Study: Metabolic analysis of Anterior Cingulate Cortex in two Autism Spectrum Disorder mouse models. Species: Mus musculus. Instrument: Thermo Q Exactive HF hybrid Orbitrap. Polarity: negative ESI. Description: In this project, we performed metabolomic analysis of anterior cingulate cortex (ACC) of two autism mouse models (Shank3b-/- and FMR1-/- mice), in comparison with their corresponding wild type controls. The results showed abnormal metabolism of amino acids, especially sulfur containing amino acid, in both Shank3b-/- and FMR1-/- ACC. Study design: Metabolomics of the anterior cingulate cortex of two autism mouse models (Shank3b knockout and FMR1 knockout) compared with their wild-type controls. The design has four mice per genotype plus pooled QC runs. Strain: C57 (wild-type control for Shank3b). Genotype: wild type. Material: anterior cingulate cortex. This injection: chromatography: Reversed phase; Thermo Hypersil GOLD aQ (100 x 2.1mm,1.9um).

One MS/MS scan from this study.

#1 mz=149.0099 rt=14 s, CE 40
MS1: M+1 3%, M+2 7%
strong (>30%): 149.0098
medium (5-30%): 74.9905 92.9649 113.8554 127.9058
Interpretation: Likely inorganic or metal-containing ion. Estimated probability 0.65.
